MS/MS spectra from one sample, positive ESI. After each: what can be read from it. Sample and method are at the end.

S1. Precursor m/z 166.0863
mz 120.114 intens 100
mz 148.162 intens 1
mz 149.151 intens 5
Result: Ion formula probably C9H12NO2+. This scan alone may not settle the call. Some main peaks are unassigned, so the spectrum may be mixed. Eluted at 14.1 min. CE 35.

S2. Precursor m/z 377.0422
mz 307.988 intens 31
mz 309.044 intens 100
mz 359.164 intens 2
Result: Reads as inorganic or metal-containing ion. This scan alone may not settle the call. Eluted at 13.9 min. CE 35.

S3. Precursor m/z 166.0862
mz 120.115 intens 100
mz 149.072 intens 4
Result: Ion formula probably C9H12NO2+. This scan alone may not settle the call. Some main peaks are unassigned, so the spectrum may be mixed. Eluted at 14.1 min. CE 35.

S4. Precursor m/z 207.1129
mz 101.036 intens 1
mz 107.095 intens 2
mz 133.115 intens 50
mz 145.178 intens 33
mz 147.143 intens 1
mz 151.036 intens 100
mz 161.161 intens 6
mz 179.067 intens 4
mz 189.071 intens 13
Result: Ion formula probably C11H15N2O2+. This ion alone may not settle the call. Some main peaks are unassigned, so the spectrum may be mixed. Eluted at 14.1 min. CE 35.

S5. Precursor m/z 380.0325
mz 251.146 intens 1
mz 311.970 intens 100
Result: Reads as inorganic or metal-containing ion. This scan alone may not settle the call. Eluted at 13.4 min. CE 35.

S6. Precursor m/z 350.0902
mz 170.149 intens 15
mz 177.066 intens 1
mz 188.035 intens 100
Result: C13H20NO8S+; most likely C13H19NO8S as [M+H]+. No structure assigned. This scan alone may not settle the call. Eluted at 13.4 min. CE 35.
Peak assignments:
  188.035 = C10H6NO3+ loss of C3H14O5S

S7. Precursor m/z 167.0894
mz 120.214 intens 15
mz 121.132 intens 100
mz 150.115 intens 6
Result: Ion formula probably C9H12NO2+. The selected precursor is its M+1 isotope peak. Eluted at 14.2 min. CE 35.

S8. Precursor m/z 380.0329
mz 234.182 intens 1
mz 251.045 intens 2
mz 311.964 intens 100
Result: Reads as inorganic or metal-containing ion. This scan alone may not settle the call. Eluted at 13.4 min. CE 35.

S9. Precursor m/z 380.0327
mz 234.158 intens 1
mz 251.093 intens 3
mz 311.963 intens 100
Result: Reads as inorganic or metal-containing ion. This scan alone may not settle the call. Eluted at 13.4 min. CE 35.

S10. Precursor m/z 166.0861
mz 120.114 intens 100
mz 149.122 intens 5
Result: Ion formula probably C9H12NO2+. Some main peaks are unassigned, so the spectrum may be mixed. Eluted at 14.2 min. CE 35.

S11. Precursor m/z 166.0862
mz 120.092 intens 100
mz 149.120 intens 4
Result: Ion formula probably C9H12NO2+. Eluted at 14.1 min. CE 35.

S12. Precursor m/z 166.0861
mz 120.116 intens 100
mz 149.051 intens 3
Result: Ion formula probably C9H12NO2+. Some main peaks are unassigned, so the spectrum may be mixed. Eluted at 14.2 min. CE 35.

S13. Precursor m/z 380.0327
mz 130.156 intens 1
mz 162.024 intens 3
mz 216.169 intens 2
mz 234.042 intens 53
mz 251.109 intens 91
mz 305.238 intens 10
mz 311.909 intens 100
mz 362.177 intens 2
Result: Reads as inorganic or metal-containing ion. This scan alone may not settle the call. The spectrum may be mixed. Eluted at 13.6 min. CE 35.

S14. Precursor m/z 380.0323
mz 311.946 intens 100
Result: Reads as inorganic or metal-containing ion. This scan alone may not settle the call. Eluted at 14.1 min. CE 35.

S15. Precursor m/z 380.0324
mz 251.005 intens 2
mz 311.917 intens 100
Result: Reads as inorganic or metal-containing ion. This scan alone may not settle the call. Eluted at 13.4 min. CE 35.

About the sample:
Listed for the study as a whole: Solanum lycopersicum, Solanum peruvianum, Solanum pennellii, Solanum galapagense
MS platform: LTQ-FT (Thermo Fisher Scientific)
Sample metadata: organism: Solanum pimpinellifolium; cultivar: LA1589; tissue: fruit
Dataset: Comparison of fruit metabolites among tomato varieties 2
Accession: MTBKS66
